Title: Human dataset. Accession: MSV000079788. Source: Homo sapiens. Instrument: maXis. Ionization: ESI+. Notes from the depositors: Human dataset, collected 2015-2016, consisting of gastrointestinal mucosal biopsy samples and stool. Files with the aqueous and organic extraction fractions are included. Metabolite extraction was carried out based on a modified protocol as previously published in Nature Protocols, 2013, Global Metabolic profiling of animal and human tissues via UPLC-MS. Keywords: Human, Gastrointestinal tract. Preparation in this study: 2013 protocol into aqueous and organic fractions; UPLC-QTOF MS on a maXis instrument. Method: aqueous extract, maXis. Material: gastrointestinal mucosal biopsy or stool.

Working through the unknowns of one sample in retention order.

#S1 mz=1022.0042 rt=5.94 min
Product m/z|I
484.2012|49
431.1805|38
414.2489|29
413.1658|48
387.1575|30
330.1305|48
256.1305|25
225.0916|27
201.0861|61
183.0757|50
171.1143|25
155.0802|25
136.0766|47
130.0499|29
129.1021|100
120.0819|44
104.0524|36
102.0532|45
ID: By mass alone: 130.0499 C5H8NO3+.

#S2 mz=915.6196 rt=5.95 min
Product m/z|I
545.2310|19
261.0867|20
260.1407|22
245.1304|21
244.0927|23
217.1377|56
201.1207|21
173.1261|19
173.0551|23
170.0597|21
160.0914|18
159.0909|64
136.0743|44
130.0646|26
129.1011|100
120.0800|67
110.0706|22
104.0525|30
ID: By mass alone: 159.0909 C10H11N2+, 130.0646 C9H8N+. Commonly read as 159.0909 (tryptophan immonium), 130.0646 (indole methylene), though other structures fit.

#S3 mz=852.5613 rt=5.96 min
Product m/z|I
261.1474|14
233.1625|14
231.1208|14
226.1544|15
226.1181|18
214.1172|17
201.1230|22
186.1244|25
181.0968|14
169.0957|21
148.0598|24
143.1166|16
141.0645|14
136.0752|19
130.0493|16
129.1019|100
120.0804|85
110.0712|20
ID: By mass alone: 130.0493 C5H8NO3+, 120.0804 C8H10N+. Commonly read as 120.0804 (phenylalanine immonium), though other structures fit.

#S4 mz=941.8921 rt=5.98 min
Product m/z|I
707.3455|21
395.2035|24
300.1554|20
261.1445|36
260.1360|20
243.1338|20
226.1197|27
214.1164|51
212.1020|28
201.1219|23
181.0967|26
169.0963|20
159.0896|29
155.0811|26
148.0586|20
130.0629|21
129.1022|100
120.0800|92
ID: Unassigned.

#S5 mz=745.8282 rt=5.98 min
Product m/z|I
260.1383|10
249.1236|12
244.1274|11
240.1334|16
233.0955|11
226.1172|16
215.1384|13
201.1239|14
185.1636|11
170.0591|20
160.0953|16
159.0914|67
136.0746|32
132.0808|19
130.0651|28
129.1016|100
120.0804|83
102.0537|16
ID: By mass alone: 132.0808 C9H10N+, 130.0651 C9H8N+, 120.0804 C8H10N+, 102.0537 C4H8NO2+. Commonly read as 130.0651 (indole methylene), 120.0804 (phenylalanine immonium), though other structures fit.

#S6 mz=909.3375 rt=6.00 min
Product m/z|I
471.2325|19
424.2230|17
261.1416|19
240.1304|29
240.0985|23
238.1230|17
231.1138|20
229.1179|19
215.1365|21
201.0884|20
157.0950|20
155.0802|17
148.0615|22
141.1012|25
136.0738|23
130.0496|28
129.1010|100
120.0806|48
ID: By mass alone: 130.0496 C5H8NO3+, 120.0806 C8H10N+. Commonly read as 120.0806 (phenylalanine immonium), though other structures fit.

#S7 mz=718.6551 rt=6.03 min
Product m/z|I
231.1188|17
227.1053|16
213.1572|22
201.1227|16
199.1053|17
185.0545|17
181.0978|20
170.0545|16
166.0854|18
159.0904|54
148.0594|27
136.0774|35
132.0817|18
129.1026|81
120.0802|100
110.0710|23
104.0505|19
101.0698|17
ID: By mass alone: 170.0545 C6H8N3O3+, 120.0802 C8H10N+, 101.0698 C4H9N2O+. Commonly read as 120.0802 (phenylalanine immonium), though other structures fit.

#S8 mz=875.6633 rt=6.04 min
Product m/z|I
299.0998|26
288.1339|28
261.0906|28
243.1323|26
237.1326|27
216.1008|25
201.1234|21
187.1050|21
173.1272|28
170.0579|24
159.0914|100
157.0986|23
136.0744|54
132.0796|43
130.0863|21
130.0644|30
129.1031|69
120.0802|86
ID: By mass alone: 129.1031 C6H13N2O+, 120.0802 C8H10N+. Commonly read as 120.0802 (phenylalanine immonium), though other structures fit.
